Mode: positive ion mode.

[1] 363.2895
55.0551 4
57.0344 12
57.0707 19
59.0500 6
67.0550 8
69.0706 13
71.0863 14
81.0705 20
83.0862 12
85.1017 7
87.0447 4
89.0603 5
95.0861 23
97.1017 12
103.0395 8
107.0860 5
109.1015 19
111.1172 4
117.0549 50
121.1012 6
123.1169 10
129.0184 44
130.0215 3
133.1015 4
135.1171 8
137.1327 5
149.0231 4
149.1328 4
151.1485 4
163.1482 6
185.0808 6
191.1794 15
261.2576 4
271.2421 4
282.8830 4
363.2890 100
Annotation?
Fragments with one fitting formula: 163.1482 C12H19+, 151.1485 C11H19+, 149.1328 C11H17+, 137.1327 C10H17+, 135.1171 C10H15+, 123.1169 C9H15+, 121.1012 C9H13+, 117.0549 C5H9O3+, 111.1172 C8H15+, 109.1015 C8H13+, 107.0860 C8H11+, 103.0395 C4H7O3+, 97.1017 C7H13+, 95.0861 C7H11+, 89.0603 C4H9O2+, 87.0447 C4H7O2+, 85.1017 C6H13+, 83.0862 C6H11+, 81.0705 C6H9+, 71.0863 C5H11+, 69.0706 C5H9+, 67.0550 C5H7+, 59.0500 C3H7O+. No formula scored well. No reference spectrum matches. Elutes at 60.2 min.

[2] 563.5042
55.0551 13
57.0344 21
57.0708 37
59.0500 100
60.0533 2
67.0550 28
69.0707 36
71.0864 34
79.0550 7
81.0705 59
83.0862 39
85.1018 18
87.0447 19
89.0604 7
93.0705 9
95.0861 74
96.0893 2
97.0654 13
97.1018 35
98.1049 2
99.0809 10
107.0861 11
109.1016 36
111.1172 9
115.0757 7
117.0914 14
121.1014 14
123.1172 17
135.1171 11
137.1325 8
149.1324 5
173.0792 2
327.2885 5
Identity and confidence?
Fragments with one fitting formula: 137.1325 C10H17+, 135.1171 C10H15+, 123.1172 C9H15+, 121.1014 C9H13+, 117.0914 C6H13O2+, 115.0757 C6H11O2+, 111.1172 C8H15+, 109.1016 C8H13+, 107.0861 C8H11+, 99.0809 C6H11O+, 97.1018 C7H13+, 97.0654 C6H9O+, 95.0861 C7H11+, 93.0705 C7H9+, 89.0604 C4H9O2+, 87.0447 C4H7O2+, 85.1018 C6H13+, 83.0862 C6H11+, 81.0705 C6H9+, 79.0550 C6H7+, 71.0864 C5H11+, 69.0707 C5H9+, 67.0550 C5H7+. No formula scored well. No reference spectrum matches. Elutes at 60.3 min.

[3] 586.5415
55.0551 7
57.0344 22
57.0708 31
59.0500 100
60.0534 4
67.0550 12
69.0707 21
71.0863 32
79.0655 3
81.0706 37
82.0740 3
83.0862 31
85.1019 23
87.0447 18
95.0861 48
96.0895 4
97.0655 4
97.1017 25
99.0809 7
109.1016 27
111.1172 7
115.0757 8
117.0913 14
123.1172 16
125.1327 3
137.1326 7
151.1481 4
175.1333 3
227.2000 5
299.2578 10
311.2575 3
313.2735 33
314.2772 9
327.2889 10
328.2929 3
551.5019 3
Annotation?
Fragments with one fitting formula: 137.1326 C10H17+, 123.1172 C9H15+, 117.0913 C6H13O2+, 115.0757 C6H11O2+, 111.1172 C8H15+, 109.1016 C8H13+, 99.0809 C6H11O+, 97.1017 C7H13+, 95.0861 C7H11+, 87.0447 C4H7O2+, 85.1019 C6H13+, 83.0862 C6H11+, 81.0706 C6H9+, 71.0863 C5H11+, 69.0707 C5H9+, 67.0550 C5H7+, 59.0500 C3H7O+. No formula scored well. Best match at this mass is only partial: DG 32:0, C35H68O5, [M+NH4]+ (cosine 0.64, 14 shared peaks). Elutes at 60.3 min.

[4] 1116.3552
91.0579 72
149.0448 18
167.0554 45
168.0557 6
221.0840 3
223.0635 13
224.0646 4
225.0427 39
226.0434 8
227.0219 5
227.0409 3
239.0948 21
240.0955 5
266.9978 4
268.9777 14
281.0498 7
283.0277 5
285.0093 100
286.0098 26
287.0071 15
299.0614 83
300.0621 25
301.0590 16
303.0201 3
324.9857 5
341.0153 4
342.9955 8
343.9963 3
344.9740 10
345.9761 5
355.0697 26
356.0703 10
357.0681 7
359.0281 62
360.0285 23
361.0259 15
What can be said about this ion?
Likely siloxane background ion. Elutes at 60.3 min.

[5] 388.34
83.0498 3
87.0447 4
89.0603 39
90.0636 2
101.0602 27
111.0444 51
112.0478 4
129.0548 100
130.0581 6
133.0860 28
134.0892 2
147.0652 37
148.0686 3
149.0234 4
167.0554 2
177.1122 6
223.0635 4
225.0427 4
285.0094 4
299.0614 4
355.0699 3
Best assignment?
Fragments with one fitting formula: 129.0548 C6H9O3+, 111.0444 C6H7O2+, 101.0602 C5H9O2+, 89.0603 C4H9O2+. Commonly read as 89.0603 (polyethylene glycol unit), though other structures fit. No formula scored well. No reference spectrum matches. Elutes at 60.3 min.

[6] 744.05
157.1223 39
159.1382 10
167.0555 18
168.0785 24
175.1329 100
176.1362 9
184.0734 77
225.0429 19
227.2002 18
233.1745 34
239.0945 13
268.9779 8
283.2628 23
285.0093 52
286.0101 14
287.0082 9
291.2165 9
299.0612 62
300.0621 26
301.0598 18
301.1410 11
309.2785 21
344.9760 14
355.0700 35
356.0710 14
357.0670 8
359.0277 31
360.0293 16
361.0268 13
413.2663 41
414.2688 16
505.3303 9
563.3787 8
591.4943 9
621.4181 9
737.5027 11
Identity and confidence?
Likely siloxane background ion. Elutes at 60.3 min.

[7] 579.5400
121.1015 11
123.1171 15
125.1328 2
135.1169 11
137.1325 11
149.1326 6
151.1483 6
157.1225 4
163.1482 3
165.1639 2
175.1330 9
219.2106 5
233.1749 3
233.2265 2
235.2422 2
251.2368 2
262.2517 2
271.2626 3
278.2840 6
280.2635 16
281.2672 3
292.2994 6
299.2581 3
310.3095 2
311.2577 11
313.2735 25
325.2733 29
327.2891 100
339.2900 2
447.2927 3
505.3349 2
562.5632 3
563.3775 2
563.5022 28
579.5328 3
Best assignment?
Fragments with one fitting formula: 151.1483 C11H19+, 149.1326 C11H17+, 137.1325 C10H17+, 135.1169 C10H15+, 123.1171 C9H15+, 121.1015 C9H13+. No formula scored well. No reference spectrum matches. Elutes at 60.3 min.

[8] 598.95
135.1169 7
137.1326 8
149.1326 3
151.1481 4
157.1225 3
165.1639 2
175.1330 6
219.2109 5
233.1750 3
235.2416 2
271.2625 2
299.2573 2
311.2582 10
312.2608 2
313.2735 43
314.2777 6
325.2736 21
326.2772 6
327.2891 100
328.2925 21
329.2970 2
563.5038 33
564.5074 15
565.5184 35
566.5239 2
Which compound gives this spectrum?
Fragments with one fitting formula: 137.1326 C10H17+, 135.1169 C10H15+. No formula scored well. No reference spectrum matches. Elutes at 60.3 min.

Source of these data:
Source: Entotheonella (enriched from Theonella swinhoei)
Mass spectrometer: Q Exactive
Study design: Extracts of the marine sponge Theonella swinhoei (yellow chemotype) were compared with extracts of Entotheonella-enriched cell fractions obtained by differential centrifugation. The aim was to show which sponge natural products are associated with the Entotheonella symbiont.
Study: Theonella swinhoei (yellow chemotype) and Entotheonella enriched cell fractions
